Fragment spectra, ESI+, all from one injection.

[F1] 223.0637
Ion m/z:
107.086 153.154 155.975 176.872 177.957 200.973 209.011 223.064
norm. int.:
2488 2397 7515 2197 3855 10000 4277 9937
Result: Reads as metal adduct ion. Observed at 149 s.

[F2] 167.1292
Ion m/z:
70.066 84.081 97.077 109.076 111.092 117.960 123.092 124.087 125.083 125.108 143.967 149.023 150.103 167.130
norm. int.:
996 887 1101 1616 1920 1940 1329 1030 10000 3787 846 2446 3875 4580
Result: Likely formula C8H14N4 ([M+H]+, ion C8H15N4+). Observed at 149 s.
Assigned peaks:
- 70.066: C4H8N+
- 84.081: C5H10N+
- 97.077: C5H9N2+
- 109.076: C6H9N2+
- 111.092: C6H11N2+
- 123.092: C7H11N2+
- 124.087: C6H10N3+
- 125.083: C5H9N4+
- 125.108: C7H13N2+
- 150.103: C8H12N3+
- 167.130: precursor

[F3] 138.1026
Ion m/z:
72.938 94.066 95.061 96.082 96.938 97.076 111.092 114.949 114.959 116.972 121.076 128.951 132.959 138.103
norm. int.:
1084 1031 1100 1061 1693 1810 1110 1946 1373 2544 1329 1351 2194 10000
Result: Tentative composition C7H12N3+. Observed at 150 s.

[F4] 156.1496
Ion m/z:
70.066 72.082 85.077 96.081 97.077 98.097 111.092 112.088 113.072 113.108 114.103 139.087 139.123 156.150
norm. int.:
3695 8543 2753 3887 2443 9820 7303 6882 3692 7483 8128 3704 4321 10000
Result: Tentative composition C8H18N3+. Observed at 151 s.
Assigned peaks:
- 70.066: C4H8N+
- 72.082: C4H10N+
- 85.077: C4H9N2+
- 96.081: C6H10N+
- 97.077: C5H9N2+
- 98.097: C6H12N+
- 111.092: C6H11N2+
- 112.088: C5H10N3+
- 113.108: C6H13N2+
- 114.103: C5H12N3+
- 139.123: C8H15N2+
- 156.150: precursor

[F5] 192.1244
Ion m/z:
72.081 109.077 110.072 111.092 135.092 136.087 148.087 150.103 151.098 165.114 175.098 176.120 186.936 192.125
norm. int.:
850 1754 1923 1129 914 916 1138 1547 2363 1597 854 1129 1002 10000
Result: Tentative composition C9H14N5+. Observed at 152 s.
Assigned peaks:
- 72.081: C4H10N+
- 109.077: C6H9N2+
- 110.072: C5H8N3+
- 111.092: C6H11N2+
- 135.092: C8H11N2+
- 136.087: C7H10N3+
- 148.087: C8H10N3+
- 150.103: C8H12N3+
- 151.098: C7H11N4+
- 165.114: C8H13N4+
- 175.098: C9H11N4+
- 192.125: precursor

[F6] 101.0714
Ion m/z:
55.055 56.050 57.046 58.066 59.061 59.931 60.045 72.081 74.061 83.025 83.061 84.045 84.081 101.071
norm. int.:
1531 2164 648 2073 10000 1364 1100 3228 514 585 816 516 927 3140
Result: Likely formula C4H8N2O ([M+H]+, ion C4H9N2O+). Observed at 154 s.
Assigned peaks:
- 56.050: C3H6N+
- 57.046: C2H5N2+
- 58.066: C3H8N+
- 59.061: C2H7N2+
- 60.045: C2H6NO+
- 74.061: C3H8NO+
- 83.061: C4H7N2+
- 84.045: C4H6NO+
- 101.071: precursor
Candidates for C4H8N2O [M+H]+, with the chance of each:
- N-(1-aminoethylidene)acetamide, CC(=O)N=C(C)N (0.09)
- N-(methyliminomethyl)acetamide, CN=CNC(C)=O (0.05)
- none of these (0.86)

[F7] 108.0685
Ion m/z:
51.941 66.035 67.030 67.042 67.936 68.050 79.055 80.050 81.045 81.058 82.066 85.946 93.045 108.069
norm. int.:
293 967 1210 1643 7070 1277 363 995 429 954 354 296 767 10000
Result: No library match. No confident formula. Mass differences fit HCN to 81.058. Fragments with one fitting formula: 67.030 C3H3N2+, 66.035 C4H4N+. Observed at 155 s.

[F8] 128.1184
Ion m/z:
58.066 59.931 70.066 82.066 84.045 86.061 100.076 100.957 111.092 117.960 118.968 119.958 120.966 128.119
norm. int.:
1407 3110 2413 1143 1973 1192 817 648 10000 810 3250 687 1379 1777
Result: Likely formula C6H13N3 ([M+H]+, ion C6H14N3+). Observed at 160 s.
Assigned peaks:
- 58.066: C3H8N+
- 70.066: C4H8N+
- 82.066: C5H8N+
- 111.092: C6H11N2+
- 128.119: precursor

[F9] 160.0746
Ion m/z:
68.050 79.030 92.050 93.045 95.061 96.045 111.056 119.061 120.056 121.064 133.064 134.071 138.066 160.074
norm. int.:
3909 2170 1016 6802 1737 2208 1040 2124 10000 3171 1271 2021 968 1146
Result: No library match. No confident formula. Mass differences fit HCN to 133.064. Observed at 175 s.

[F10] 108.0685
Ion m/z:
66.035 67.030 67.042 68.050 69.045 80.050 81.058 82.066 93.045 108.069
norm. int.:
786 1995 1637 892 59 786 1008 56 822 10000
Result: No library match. No confident formula. Mass differences fit HCN to 81.058. Fragments with one fitting formula: 67.030 C3H3N2+. Observed at 185 s.

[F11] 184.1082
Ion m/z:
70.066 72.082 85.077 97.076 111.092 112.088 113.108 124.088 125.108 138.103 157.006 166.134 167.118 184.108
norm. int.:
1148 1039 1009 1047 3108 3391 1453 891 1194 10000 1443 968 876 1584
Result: Likely formula C8H13N3O2 ([M+H]+, ion C8H14N3O2+). Observed at 200 s.
Assigned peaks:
- 70.066: C4H8N+
- 72.082: C4H10N+
- 85.077: C4H9N2+
- 97.076: C5H9N2+
- 111.092: C6H11N2+
- 112.088: C5H10N3+
- 113.108: C6H13N2+
- 124.088: C6H10N3+
- 125.108: C7H13N2+
- 138.103: C7H12N3+
- 184.108: precursor
Candidates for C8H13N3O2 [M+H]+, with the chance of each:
- 2-[2-(1H-imidazol-5-yl)ethylamino]propanoic acid, CC(NCCc1cnc[nH]1)C(=O)O (0.15)
- 2-(dimethylamino)-3-(1H-imidazol-5-yl)propanoic acid, CN(C)C(Cc1cnc[nH]1)C(=O)O (0.03)
- 2-(ethylamino)-3-(1H-imidazol-5-yl)propanoic acid, CCNC(Cc1cnc[nH]1)C(=O)O (0.03)
- none of these (0.79)

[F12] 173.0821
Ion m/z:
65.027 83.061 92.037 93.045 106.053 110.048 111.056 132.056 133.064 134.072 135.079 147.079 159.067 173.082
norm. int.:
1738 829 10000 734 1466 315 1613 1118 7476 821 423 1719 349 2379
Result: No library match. Tentative formulas, best first: C9H9N4+ (score 0.67, explains 84%). Top candidate: [M+H]+ of C9H8N4. Under C9H9N4+: assigned ions: 134.072 C7H8N3+, 132.056 C7H6N3+, 93.045 C5H5N2+. Observed at 202 s.

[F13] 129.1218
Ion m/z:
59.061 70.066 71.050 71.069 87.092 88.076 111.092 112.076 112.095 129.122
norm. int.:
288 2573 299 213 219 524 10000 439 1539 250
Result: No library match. No confident formula. Observed at 212 s.

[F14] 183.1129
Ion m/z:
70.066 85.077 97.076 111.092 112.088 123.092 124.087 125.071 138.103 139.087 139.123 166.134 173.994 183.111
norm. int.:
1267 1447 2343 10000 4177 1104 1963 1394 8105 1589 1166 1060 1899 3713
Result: Likely formula C9H14N2O2 ([M+H]+, ion C9H15N2O2+). Observed at 217 s.
Assigned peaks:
- 70.066: C4H8N+
- 85.077: C4H9N2+
- 97.076: C5H9N2+
- 111.092: C6H11N2+
- 123.092: C7H11N2+
- 125.071: C6H9N2O+
- 139.087: C7H11N2O+
- 139.123: C8H15N2+

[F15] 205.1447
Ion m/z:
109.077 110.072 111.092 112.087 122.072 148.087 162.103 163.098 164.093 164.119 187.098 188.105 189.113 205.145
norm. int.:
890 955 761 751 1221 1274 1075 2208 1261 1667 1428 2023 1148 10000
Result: Tentative composition C11H17N4+. This ion alone may not settle the call. Observed at 222 s.
Assigned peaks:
- 109.077: C6H9N2+
- 110.072: C5H8N3+
- 111.092: C6H11N2+
- 112.087: C5H10N3+
- 122.072: C6H8N3+
- 148.087: C8H10N3+
- 162.103: C9H12N3+
- 163.098: C8H11N4+
- 164.119: C9H14N3+
- 189.113: C10H13N4+
- 205.145: precursor

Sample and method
Mass spectrometer: Q Exactive
This injection: run type: blank
Project: samples run for paper
Repository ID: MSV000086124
